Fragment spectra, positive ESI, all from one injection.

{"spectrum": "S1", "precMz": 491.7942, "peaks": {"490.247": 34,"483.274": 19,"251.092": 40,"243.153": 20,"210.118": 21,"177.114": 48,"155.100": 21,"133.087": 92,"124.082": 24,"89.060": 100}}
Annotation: By mass alone: 89.060 C4H9O2+. Retention 3.4 min.

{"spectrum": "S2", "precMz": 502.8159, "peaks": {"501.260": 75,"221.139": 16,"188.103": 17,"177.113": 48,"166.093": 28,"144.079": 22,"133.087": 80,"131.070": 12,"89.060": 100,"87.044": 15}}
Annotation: By mass alone: 131.070 C6H11O3+, 89.060 C4H9O2+, 87.044 C4H7O2+. Retention 3.4 min.

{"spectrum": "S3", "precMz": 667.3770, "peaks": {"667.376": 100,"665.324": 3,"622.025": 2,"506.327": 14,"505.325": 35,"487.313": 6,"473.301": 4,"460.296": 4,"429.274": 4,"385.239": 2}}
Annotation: Neutral losses: C6H10O5 to 505.325, C6H12O6 to 487.313. Retention 3.5 min.

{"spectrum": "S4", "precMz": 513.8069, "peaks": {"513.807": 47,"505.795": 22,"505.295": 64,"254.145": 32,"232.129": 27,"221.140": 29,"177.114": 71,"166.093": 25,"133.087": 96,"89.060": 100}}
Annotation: By mass alone: 89.060 C4H9O2+. Retention 3.5 min.

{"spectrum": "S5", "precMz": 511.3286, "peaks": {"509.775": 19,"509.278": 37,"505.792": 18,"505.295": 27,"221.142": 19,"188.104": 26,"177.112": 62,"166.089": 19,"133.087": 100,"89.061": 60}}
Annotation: Best ion formula, uncertain: C28H47O8+. This scan alone may not settle the call. Some main peaks are unassigned, so the spectrum may be mixed. Retention 3.5 min.

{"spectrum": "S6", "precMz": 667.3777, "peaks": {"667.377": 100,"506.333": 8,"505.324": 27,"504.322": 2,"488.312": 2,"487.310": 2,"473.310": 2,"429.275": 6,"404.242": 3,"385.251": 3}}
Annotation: Best ion formula, uncertain: C30H51N8O9+. Retention 3.5 min.
Peaks:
- m/z 667.377 C30H51N8O9+ (precursor)
- m/z 505.324 C24H41N8O4+ (loss of C6H10O5)
- m/z 404.242 C23H34NO5+

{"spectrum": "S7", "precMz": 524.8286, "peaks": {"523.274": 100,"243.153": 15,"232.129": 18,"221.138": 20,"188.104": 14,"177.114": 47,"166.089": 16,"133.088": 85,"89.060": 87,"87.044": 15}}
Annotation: By mass alone: 89.060 C4H9O2+, 87.044 C4H7O2+. Retention 3.5 min.

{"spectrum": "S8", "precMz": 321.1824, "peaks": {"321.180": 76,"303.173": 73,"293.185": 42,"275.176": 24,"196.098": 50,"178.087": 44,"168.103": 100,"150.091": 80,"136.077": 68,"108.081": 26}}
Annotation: Composition C17H25N2O4+; not identified further. This scan alone may not settle the call. Retention 3.5 min.

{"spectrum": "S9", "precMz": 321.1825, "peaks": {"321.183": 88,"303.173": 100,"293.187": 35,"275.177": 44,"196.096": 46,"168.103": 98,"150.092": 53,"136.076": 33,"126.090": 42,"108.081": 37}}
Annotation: C17H25N2O4+; most likely C17H24N2O4 as [M+H]+. No structure assigned. Retention 3.5 min.
Peaks:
- m/z 321.183 C17H25N2O4+ (precursor)
- m/z 293.187 C16H25N2O3+ (loss of CO)
- m/z 196.096 C10H14NO3+ (loss of C7H11NO)
- m/z 150.092 C9H12NO+ (loss of C8H13NO3)
- m/z 136.076 C8H10NO+ (loss of C9H15NO3)
- m/z 126.090 C7H12NO+ (loss of C10H13NO3)
- m/z 108.081 C7H10N+

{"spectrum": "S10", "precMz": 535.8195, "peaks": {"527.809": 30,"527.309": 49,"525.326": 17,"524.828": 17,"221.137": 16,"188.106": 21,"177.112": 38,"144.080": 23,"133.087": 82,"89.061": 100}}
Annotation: By mass alone: 144.080 C10H10N+. Retention 3.5 min.

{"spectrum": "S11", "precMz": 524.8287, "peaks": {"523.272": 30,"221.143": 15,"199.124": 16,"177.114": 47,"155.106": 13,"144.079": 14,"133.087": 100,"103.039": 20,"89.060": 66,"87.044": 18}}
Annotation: By mass alone: 103.039 C4H7O3+, 89.060 C4H9O2+, 87.044 C4H7O2+. Retention 3.5 min.

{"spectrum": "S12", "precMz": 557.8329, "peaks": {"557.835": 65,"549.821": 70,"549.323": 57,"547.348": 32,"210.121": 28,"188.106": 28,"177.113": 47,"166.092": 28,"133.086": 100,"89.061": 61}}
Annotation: Not annotated. Retention 3.5 min.

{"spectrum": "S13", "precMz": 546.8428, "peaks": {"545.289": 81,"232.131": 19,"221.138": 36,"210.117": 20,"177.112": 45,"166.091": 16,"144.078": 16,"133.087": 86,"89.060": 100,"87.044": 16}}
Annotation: By mass alone: 89.060 C4H9O2+, 87.044 C4H7O2+. Retention 3.5 min.

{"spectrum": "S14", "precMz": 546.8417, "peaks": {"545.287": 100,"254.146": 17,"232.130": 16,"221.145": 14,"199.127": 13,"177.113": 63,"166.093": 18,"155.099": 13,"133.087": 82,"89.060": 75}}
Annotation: By mass alone: 89.060 C4H9O2+. Retention 3.5 min.

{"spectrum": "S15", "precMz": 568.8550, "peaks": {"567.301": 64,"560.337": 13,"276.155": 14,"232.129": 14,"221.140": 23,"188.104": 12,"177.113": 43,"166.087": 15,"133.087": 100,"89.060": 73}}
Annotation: By mass alone: 89.060 C4H9O2+. Retention 3.6 min.

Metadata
Sample origin: Homo sapiens
Mass spectrometer: maXis impact HD
Study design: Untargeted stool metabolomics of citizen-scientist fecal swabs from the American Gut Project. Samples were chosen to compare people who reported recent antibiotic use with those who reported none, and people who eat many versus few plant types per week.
Extract: 90% ethanol-water
Method: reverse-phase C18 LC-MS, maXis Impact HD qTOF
Material: stool (fecal swab)
Dataset: American Gut Phase 1 - Metabolomics
Repository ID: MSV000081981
